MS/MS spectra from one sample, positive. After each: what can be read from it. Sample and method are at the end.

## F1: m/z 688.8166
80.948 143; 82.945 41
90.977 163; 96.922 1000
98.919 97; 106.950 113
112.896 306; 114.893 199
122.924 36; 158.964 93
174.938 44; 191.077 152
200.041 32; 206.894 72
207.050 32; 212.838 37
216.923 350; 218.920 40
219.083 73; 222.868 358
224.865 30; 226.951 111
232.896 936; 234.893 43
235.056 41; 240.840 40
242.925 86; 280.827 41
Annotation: Reads as inorganic or metal-containing ion. Retention time: 0.6 min.

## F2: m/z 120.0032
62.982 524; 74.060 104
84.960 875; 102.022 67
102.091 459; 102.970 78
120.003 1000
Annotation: Reads as inorganic or metal-containing ion. Retention time: 0.6 min.

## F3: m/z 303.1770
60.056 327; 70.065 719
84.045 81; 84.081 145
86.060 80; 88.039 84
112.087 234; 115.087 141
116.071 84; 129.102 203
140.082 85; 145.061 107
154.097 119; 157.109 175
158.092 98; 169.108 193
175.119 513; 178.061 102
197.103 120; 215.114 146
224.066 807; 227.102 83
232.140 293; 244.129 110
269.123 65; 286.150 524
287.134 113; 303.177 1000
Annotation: Ion formula C11H23N6O4+; adduct and structure open. Retention time: 0.7 min.
Peak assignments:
  303.177 C11H23N6O4+ (precursor)
  286.150 C11H20N5O4+
  244.129 C10H18N3O4+
  232.140 C8H18N5O3+
  215.114 C8H15N4O3+
  197.103 C8H13N4O2+
  178.061 C8H8N3O2+
  175.119 C6H15N4O2+
  169.108 C7H13N4O+
  158.092 C6H12N3O2+
  157.109 C6H13N4O+
  154.097 C7H12N3O+
  145.061 C5H9N2O3+
  140.082 C6H10N3O+
  129.102 C6H13N2O+
  116.071 C5H10NO2+
  115.087 C5H11N2O+
  112.087 C5H10N3+
  88.039 C3H6NO2+
  86.060 C4H8NO+
  84.081 C5H10N+
  84.045 C4H6NO+
  70.065 C4H8N+

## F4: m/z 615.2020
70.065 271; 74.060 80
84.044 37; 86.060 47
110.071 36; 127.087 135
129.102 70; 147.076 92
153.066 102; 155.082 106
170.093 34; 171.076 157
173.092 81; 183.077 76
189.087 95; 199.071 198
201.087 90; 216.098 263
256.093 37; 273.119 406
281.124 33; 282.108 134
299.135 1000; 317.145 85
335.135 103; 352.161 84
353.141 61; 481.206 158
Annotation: C20H36N6O14P+; most likely C20H35N6O14P as [M+H]+. No structure assigned. Likely class: Carboxylic acids and derivatives. Retention time: 0.7 min.
Peak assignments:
  481.206 C18H34N4O9P+
  353.141 C10H21N6O8+
  299.135 C12H19N4O5+
  282.108 C12H16N3O5+
  273.119 C10H17N4O5+
  216.098 C8H14N3O4+
  183.077 C8H11N2O3+
  173.092 C7H13N2O3+
  155.082 C7H11N2O2+
  153.066 C7H9N2O2+
  147.076 C5H11N2O3+
  129.102 C6H13N2O+
  127.087 C6H11N2O+
  86.060 C4H8NO+
  74.060 C3H8NO+
  70.065 C4H8N+
Ranked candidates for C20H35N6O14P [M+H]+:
  CC(NC(=O)C(N)CCC(=O)O)C(=O)NC(C(=O)NC(COP(=O)(O)O)C(=O)NC(CCC(N)=O)C(=O)O)C(C)O (in silico): 0.15
  something else: 0.85

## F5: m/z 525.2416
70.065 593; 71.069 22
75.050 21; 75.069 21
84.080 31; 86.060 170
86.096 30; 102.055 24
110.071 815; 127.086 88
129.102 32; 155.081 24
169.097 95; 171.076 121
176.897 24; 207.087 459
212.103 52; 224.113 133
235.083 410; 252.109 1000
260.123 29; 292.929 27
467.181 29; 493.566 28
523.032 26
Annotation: No formula scored well. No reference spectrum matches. Retention time: 0.7 min.

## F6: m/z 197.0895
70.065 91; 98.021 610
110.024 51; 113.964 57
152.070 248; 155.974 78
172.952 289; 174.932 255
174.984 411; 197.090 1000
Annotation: No formula scored well. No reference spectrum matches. Retention time: 0.9 min.

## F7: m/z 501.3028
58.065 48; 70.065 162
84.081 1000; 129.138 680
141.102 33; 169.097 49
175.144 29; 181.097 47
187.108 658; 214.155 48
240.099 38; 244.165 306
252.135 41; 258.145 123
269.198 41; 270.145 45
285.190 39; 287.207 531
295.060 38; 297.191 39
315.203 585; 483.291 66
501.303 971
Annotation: C22H41N6O7+; most likely C22H40N6O7 as [M+H]+. No structure assigned. Likely class: Polypeptides. Retention time: 1.5 min.
Peak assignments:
  501.303 C22H41N6O7+ (precursor)
  483.291 C22H39N6O6+
  315.203 C14H27N4O4+
  287.207 C13H27N4O3+
  270.145 C12H20N3O4+
  269.198 C13H25N4O2+
  258.145 C11H20N3O4+
  252.135 C12H18N3O3+
  244.165 C11H22N3O3+
  214.155 C10H20N3O2+
  187.108 C8H15N2O3+
  181.097 C9H13N2O2+
  169.097 C8H13N2O2+
  129.138 C7H17N2+
  84.081 C5H10N+
  70.065 C4H8N+
  58.065 C3H8N+
Ranked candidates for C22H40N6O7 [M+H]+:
  CC(NC(=O)C1CCCN1C(=O)C(C)NC(=O)C(CO)NC(=O)C(N)CCCCN(C)C)C(=O)O (in silico): 0.14
  something else: 0.86

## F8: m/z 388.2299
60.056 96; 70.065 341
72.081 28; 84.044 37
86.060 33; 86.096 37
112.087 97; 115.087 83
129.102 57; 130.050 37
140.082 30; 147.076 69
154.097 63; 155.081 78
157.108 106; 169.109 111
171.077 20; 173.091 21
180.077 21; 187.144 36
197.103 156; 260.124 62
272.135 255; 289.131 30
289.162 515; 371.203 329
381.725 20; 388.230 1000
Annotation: C15H30N7O5+; most likely C15H29N7O5 as [M+H]+. No structure assigned. Retention time: 1.5 min.
Peak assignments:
  388.230 C15H30N7O5+ (precursor)
  371.203 C15H27N6O5+
  289.162 C10H21N6O4+
  272.135 C10H18N5O4+
  260.124 C10H18N3O5+
  197.103 C8H13N4O2+
  187.144 C9H19N2O2+
  180.077 C8H10N3O2+
  173.091 C7H13N2O3+
  169.109 C7H13N4O+
  157.108 C6H13N4O+
  155.081 C7H11N2O2+
  154.097 C7H12N3O+
  147.076 C5H11N2O3+
  140.082 C6H10N3O+
  130.050 C5H8NO3+
  129.102 C6H13N2O+
  115.087 C5H11N2O+
  112.087 C5H10N3+
  86.096 C5H12N+
  86.060 C4H8NO+
  84.044 C4H6NO+
  72.081 C4H10N+
  70.065 C4H8N+
Ranked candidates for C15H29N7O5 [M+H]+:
  Val-Arg-Asn, CC(C)C(N)C(=O)NC(CCCN=C(N)N)C(=O)NC(CC(N)=O)C(=O)O: 0.14
  Val-Asn-Arg, CC(C)C(N)C(=O)NC(CC(N)=O)C(=O)NC(CCCN=C(N)N)C(=O)O: 0.13
  CC(C)C(N)C(=O)NCC(=O)NCC(=O)NC(CCCNC(=N)N)C(=O)O (in silico): 0.03
  something else: 0.70

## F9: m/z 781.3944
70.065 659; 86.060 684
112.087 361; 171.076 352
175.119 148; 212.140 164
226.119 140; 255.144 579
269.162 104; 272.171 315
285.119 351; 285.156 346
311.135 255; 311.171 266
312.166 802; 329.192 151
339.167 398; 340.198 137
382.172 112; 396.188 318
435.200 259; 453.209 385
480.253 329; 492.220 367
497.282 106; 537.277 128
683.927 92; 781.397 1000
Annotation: No formula scored well. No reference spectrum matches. Retention time: 2.1 min.

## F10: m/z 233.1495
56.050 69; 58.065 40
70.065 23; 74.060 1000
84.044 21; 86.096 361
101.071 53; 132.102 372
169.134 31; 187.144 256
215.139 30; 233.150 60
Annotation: C10H21N2O4+; most likely C10H20N2O4 as [M+H]+. No structure assigned. Likely class: Carboxylic acids and derivatives. Retention time: 2.2 min.
Peak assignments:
  233.150 C10H21N2O4+ (precursor)
  187.144 C9H19N2O2+
  132.102 C6H14NO2+
  101.071 C4H9N2O+
  86.096 C5H12N+
  74.060 C3H8NO+
  56.050 C3H6N+
Ranked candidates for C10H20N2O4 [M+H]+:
  Threonylleucine, CC(C)CC(NC(=O)C(N)C(C)O)C(=O)O: 0.30
  Thr-Ile, CCC(C)C(NC(=O)C(N)C(C)O)C(=O)O: 0.10
  something else: 0.60

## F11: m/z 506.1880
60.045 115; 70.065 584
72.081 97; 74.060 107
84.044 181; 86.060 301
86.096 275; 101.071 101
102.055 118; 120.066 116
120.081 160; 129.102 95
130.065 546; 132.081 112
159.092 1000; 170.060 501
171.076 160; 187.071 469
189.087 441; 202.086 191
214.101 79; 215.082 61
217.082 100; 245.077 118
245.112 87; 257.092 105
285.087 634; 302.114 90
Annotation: Best ion formula, uncertain: C22H28N5O9+. Retention time: 2.5 min.
Peak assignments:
  302.114 C15H16N3O4+
  285.087 C15H13N2O4+
  257.092 C14H13N2O3+
  245.077 C9H13N2O6+
  217.082 C8H13N2O5+
  215.082 C12H11N2O2+
  202.086 C12H12NO2+
  189.087 C7H13N2O4+
  187.071 C7H11N2O4+
  171.076 C7H11N2O3+
  170.060 C11H8NO+
  159.092 C10H11N2+
  132.081 C9H10N+
  130.065 C9H8N+
  129.102 C6H13N2O+
  120.081 C8H10N+
  120.066 C4H10NO3+
  102.055 C4H8NO2+
  101.071 C4H9N2O+
  86.096 C5H12N+
  86.060 C4H8NO+
  84.044 C4H6NO+
  74.060 C3H8NO+
  72.081 C4H10N+
  70.065 C4H8N+
  60.045 C2H6NO+

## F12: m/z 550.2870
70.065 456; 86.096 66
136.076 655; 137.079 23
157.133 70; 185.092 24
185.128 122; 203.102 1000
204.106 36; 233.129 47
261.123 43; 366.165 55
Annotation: [2M+NH4]+ of C13H18N2O4; a weak lead is H-Thr-Phe-OH, CC(O)C(N)C(=O)NC(Cc1ccccc1)C(=O)O or something close to it. Another ion of the same compound would help confirm this. Retention time: 2.8 min.
Peak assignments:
  366.165 C17H24N3O6+
  261.123 C14H17N2O3+
  233.129 C13H17N2O2+
  203.102 C8H15N2O4+
  185.128 C9H17N2O2+
  157.133 C8H17N2O+
  136.076 C8H10NO+
  86.096 C5H12N+
  70.065 C4H8N+

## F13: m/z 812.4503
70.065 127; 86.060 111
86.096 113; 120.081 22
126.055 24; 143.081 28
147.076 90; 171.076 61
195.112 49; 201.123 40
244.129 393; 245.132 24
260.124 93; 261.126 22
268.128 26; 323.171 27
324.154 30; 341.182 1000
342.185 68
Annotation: No formula scored well. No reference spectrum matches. Retention time: 3.0 min.

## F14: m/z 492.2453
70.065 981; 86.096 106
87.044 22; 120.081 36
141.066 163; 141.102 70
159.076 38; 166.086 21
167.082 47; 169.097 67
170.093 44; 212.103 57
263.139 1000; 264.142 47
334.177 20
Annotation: Best ion formula, uncertain: C23H34N5O7+. Retention time: 3.1 min.
Peak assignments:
  263.139 C14H19N2O3+
  212.103 C9H14N3O3+
  170.093 C7H12N3O2+
  169.097 C8H13N2O2+
  167.082 C8H11N2O2+
  141.102 C7H13N2O+
  141.066 C6H9N2O2+
  86.096 C5H12N+
  70.065 C4H8N+

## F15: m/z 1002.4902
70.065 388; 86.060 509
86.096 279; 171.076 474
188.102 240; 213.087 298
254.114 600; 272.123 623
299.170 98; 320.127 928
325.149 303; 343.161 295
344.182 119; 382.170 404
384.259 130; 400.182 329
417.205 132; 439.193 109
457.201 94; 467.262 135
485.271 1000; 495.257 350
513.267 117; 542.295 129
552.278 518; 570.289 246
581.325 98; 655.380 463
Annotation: No formula scored well. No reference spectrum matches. Retention time: 3.3 min.

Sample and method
Organism listed for the study: Mammalia
Acquired on: Q Exactive
Preparation in this study: Feces (10% w/v in anaerobic PBS-glycerol) extracted overnight in 50% methanol; foods given in vitro pepsin/pancreatin digestion. Acquity UPLC I-Class coupled to Q Exactive Orbitrap, DDA.
Study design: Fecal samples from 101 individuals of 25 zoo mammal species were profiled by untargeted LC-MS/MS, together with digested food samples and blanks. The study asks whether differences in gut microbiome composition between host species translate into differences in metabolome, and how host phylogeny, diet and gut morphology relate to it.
Run details: material: in vitro digested food; extract: 50% methanol; method: LC-MS/MS, Q Exactive, DDA
Study: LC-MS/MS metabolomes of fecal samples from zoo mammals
Keywords: Feces
